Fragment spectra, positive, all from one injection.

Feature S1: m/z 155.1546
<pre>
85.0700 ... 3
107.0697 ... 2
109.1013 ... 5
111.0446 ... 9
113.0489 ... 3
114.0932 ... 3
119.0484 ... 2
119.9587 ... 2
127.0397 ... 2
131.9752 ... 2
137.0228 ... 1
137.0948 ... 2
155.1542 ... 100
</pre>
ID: Fragments with one fitting formula: 109.1013 C8H13+. Eluted at 1.1 min.

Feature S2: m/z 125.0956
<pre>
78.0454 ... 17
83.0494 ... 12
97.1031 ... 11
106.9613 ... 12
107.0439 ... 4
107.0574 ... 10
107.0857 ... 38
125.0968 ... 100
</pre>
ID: Ion C8H13O+, likely [M+H]+ of C8H12O; structure open. (p = 0.76). Eluted at 1.0 min.
Candidates for C8H12O [M+H]+, with the chance of each: 2,3-Dimethyl-2-cyclohexen-1-one, CC1=C(C)C(=O)CCC1, p=0.27; 3,4,4-Trimethyl-2-cyclopenten-1-one, CC1=CC(=O)CC1(C)C, p=0.05; 3,5,5-trimethyl-2-cyclopenten-1-one, CC1=CC(=O)C(C)(C)C1, p=0.05; something else, p=0.63
Peak formulas, by exact mass: 78.0454 C6H6+•; 83.0494 C5H7O+ (C3H6 lost); 107.0857 C8H11+ (H2O lost); 125.0968 precursor

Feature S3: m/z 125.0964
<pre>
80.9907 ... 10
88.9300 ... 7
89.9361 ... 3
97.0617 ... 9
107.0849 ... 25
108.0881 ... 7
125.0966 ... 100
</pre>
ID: Composition C8H13O+; not identified further. Eluted at 1.0 min.

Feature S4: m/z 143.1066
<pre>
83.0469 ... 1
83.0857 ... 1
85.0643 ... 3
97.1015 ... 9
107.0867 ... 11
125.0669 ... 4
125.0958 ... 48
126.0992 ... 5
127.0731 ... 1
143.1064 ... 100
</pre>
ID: Ion C8H15O2+, likely [M+H]+ of C8H14O2; structure open. Likely class: Lactones. A better scan would help confirm this. (p = 0.90). Eluted at 1.1 min.
Candidates for C8H14O2 [M+H]+, with the chance of each: CCCC1CCCC(=O)O1, p=0.34; gamma-Octanolactone, CCCCC1CCC(=O)O1, p=0.11; something else, p=0.55
Peak formulas, by exact mass: 85.0643 C5H9O+ (C3H6O lost); 97.1015 C7H13+ (CH2O2 lost); 125.0958 C8H13O+ (H2O lost); 143.1064 precursor

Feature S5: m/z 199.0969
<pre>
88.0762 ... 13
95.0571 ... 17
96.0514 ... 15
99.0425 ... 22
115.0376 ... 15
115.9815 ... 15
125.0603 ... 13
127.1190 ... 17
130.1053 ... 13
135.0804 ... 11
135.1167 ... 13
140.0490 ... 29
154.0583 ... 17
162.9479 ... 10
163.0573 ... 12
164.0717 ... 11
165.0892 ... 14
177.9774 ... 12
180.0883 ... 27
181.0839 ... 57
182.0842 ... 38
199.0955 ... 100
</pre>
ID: Ion formula probably C10H15O4+. Some main peaks are unassigned, so the spectrum may be mixed. Eluted at 0.9 min.

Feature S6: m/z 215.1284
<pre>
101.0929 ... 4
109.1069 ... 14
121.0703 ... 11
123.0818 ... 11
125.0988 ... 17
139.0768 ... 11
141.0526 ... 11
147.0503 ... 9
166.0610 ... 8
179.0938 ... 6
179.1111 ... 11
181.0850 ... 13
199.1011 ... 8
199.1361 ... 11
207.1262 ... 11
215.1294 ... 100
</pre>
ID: Ion formula probably C11H19O4+. The call may need more than this one scan. Eluted at 1.3 min.

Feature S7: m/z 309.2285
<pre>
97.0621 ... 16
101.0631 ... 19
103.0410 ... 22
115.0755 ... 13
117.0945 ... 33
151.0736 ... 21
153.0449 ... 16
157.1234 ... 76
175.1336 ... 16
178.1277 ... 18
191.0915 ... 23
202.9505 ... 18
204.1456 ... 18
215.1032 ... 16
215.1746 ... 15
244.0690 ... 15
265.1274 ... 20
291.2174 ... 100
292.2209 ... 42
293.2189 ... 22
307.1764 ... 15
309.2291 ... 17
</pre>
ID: Ion formula probably C15H33O6+. The call may need more than this one scan. Some main peaks are unassigned, so the spectrum may be mixed. Eluted at 1.1 min.

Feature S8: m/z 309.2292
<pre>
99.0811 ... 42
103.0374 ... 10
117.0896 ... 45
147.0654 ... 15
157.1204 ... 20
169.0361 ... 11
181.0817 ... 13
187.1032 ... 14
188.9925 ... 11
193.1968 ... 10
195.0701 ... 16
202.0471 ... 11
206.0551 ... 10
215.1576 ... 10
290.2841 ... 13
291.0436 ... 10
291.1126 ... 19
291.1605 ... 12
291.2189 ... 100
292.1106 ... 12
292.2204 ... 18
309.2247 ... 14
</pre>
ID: Formula candidates: C16H29N4O2+, score 0.37. Precursor loses H2O to 291.2189. Fragments with one fitting formula: 99.0811 C6H11O+. Eluted at 1.2 min.

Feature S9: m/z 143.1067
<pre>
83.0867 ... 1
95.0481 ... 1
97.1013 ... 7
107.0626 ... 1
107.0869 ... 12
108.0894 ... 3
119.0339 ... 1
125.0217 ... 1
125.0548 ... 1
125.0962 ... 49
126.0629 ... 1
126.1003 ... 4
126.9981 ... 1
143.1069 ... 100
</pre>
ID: Ion C8H15O2+, likely [M+H]+ of C8H14O2; structure open. A better scan would help confirm this. (p = 0.92). Eluted at 1.2 min.
Candidates for C8H14O2 [M+H]+, with the chance of each: gamma-Octanolactone, CCCCC1CCC(=O)O1, p=0.09; 3,6-Octanedione, CCC(=O)CCC(=O)CC, p=0.04; 6-methylheptane-2,5-dione, CC(=O)CCC(=O)C(C)C, p=0.03; 3-methylheptane-2,6-dione, CC(=O)CCC(C)C(C)=O, p=0.03; 2,5-Octanedione, CCCC(=O)CCC(C)=O, p=0.03; something else, p=0.78
Peak formulas, by exact mass: 97.1013 C7H13+ (CH2O2 lost); 125.0962 C8H13O+ (H2O lost); 143.1069 precursor

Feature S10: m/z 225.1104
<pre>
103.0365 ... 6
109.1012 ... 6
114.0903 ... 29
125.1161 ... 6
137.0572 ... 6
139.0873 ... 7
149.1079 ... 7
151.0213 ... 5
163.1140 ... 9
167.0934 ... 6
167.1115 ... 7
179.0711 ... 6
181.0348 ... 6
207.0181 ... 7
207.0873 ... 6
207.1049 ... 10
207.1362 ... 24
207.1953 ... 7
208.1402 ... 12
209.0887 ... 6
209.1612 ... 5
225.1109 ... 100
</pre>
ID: Fragments with one fitting formula: 109.1012 C8H13+. Eluted at 1.2 min.

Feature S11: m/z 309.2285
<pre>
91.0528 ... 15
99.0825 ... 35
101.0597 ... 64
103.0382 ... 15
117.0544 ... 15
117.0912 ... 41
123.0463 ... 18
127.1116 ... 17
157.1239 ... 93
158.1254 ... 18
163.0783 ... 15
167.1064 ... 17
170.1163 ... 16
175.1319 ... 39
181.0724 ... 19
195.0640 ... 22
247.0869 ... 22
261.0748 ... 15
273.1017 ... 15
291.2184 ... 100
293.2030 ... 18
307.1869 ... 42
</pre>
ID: Precursor loses H2O to 291.2184. Fragments with one fitting formula: 103.0382 C4H7O3+. Eluted at 1.2 min.

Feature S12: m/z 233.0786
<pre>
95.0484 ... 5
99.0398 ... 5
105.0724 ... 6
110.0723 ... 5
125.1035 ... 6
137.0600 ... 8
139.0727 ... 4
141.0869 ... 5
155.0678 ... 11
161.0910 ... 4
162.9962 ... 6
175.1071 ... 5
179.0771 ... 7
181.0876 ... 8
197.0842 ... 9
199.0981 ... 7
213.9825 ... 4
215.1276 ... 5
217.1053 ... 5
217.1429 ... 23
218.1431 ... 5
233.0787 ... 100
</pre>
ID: Ion formula probably C11H14NaO4+. Eluted at 1.0 min.

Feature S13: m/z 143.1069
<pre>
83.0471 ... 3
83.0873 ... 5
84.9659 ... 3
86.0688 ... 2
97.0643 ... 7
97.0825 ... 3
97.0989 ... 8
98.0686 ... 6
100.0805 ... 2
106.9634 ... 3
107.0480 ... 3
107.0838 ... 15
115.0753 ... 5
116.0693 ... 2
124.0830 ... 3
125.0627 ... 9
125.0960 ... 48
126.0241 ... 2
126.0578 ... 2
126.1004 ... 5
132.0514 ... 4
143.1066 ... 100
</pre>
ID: Ion C8H15O2+, likely [M+H]+ of C8H14O2; structure open. A better scan would help confirm this. (p = 0.80). Eluted at 0.9 min.
Candidates for C8H14O2 [M+H]+, with the chance of each: 3-hydroxy-2,2,3-trimethylcyclopentan-1-one, CC1(O)CCC(=O)C1(C)C, p=0.13; CCCC1CCCC(=O)O1, p=0.10; 1,5-dimethyl-6,7-dioxabicyclo[3.2.1]octane, CC12CCCC(C)(C1)OO2, p=0.06; gamma-Octanolactone, CCCCC1CCC(=O)O1, p=0.04; something else, p=0.67
Peak formulas, by exact mass: 97.0643 C6H9O+ (C2H6O lost); 115.0753 C6H11O2+ (C2H4 lost); 125.0960 C8H13O+ (H2O lost); 143.1066 precursor

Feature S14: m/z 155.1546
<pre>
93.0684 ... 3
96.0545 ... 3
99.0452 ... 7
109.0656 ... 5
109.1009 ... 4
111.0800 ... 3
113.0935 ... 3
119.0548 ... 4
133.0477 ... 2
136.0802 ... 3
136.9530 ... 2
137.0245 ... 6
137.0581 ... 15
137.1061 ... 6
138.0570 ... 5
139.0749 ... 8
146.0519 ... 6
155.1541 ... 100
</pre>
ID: Fragments with one fitting formula: 109.1009 C8H13+. Eluted at 1.0 min.

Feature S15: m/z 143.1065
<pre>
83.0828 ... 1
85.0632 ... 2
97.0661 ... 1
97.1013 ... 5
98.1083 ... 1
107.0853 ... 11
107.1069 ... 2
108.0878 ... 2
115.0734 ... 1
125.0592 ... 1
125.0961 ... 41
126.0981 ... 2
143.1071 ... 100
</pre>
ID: Ion C8H15O2+, likely [M+H]+ of C8H14O2; structure open. A better scan would help confirm this. (p = 0.92). Eluted at 1.0 min.
Candidates for C8H14O2 [M+H]+, with the chance of each: gamma-Octanolactone, CCCCC1CCC(=O)O1, p=0.09; 3,6-Octanedione, CCC(=O)CCC(=O)CC, p=0.04; 6-methylheptane-2,5-dione, CC(=O)CCC(=O)C(C)C, p=0.03; 3-methylheptane-2,6-dione, CC(=O)CCC(C)C(C)=O, p=0.03; 2,5-Octanedione, CCCC(=O)CCC(C)=O, p=0.03; something else, p=0.78
Peak formulas, by exact mass: 97.1013 C7H13+ (CH2O2 lost); 107.0853 C8H11+ (2 H2O lost); 125.0961 C8H13O+ (H2O lost); 143.1071 precursor

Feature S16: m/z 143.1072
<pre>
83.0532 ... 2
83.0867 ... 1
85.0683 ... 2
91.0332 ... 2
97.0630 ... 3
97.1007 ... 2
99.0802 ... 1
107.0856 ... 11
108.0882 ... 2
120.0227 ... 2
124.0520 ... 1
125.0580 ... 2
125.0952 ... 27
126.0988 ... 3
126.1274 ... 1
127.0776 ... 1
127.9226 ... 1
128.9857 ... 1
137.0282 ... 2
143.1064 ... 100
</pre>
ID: Ion C8H15O2+, likely [M+H]+ of C8H14O2; structure open. A better scan would help confirm this. (p = 0.84). Eluted at 0.9 min.
Candidates for C8H14O2 [M+H]+, with the chance of each: gamma-Octanolactone, CCCCC1CCC(=O)O1, p=0.08; 3,6-Octanedione, CCC(=O)CCC(=O)CC, p=0.03; 6-methylheptane-2,5-dione, CC(=O)CCC(=O)C(C)C, p=0.03; 3-methylheptane-2,6-dione, CC(=O)CCC(C)C(C)=O, p=0.03; 2,5-Octanedione, CCCC(=O)CCC(C)=O, p=0.03; something else, p=0.80
Peak formulas, by exact mass: 83.0867 C6H11+ (C2H4O2 lost); 97.1007 C7H13+ (CH2O2 lost); 99.0802 C6H11O+ (C2H4O lost); 107.0856 C8H11+ (2 H2O lost); 125.0952 C8H13O+ (H2O lost); 143.1064 precursor

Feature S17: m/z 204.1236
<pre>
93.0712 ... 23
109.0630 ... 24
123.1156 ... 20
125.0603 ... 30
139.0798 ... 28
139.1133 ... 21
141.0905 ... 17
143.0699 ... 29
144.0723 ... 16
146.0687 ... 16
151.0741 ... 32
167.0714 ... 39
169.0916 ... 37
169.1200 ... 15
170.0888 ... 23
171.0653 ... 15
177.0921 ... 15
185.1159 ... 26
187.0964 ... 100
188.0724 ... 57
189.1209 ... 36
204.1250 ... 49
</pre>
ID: Ion formula probably C9H18NO4+. Some main peaks are unassigned, so the spectrum may be mixed. Eluted at 1.2 min.

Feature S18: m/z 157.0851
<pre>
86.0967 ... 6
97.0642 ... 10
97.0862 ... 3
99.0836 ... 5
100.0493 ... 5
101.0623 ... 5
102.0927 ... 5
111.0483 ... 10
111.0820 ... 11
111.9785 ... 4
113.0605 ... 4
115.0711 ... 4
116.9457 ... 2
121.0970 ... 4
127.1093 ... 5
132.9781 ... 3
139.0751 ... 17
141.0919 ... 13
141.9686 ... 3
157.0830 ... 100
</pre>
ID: Precursor loses H2O to 139.0751, C2H4O2 to 97.0642. Fragments with one fitting formula: 141.0919 C8H13O2+, 113.0605 C6H9O2+, 100.0493 C3H6N3O+. Eluted at 1.2 min.

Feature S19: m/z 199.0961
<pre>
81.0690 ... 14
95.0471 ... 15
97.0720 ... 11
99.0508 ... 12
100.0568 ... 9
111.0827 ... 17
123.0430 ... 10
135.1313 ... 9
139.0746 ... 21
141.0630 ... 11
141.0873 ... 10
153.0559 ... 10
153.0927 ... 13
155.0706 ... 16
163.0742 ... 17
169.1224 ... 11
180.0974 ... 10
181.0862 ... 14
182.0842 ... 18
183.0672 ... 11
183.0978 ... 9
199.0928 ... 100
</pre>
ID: Precursor loses H2O to 181.0862, 2 H2O to 163.0742, C2H4O2 to 139.0746. Eluted at 1.0 min.

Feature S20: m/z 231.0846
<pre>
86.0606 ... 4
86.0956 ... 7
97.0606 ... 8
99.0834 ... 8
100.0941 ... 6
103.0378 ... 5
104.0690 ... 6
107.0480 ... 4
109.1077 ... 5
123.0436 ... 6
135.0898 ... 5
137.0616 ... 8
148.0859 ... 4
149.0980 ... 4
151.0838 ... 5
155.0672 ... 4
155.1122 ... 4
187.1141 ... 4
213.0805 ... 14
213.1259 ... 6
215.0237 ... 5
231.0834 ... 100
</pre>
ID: Fragments with one fitting formula: 103.0378 C4H7O3+, 86.0606 C4H8NO+. Eluted at 0.9 min.

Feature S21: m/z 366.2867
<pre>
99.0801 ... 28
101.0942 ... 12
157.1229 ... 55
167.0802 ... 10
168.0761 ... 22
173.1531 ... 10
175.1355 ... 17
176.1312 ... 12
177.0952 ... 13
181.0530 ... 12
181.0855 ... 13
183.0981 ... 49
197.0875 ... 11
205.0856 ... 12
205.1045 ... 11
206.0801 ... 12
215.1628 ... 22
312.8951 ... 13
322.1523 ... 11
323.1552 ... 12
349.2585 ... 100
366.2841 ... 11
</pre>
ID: Precursor loses NH3 to 349.2585. Fragments with one fitting formula: 157.1229 C9H17O2+. Eluted at 1.1 min.

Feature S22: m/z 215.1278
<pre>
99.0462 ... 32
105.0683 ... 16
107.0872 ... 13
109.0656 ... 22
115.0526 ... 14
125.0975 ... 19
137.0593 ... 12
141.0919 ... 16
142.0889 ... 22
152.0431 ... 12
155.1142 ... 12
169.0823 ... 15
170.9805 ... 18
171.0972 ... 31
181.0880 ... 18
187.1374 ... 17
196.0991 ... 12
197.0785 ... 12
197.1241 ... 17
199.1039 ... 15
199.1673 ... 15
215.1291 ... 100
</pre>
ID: Fragments with one fitting formula: 141.0919 C8H13O2+, 109.0656 C7H9O+. Eluted at 1.2 min.

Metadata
MS platform: maXis
Study design: Skin swabs from people with psoriasis and healthy volunteers were sampled at several body sites (leg, arm, back, hand) to map skin molecules. The design compares psoriasis with healthy skin and includes swab blanks, buffer blanks and QC mixes.
Sample: run type: blank
Title: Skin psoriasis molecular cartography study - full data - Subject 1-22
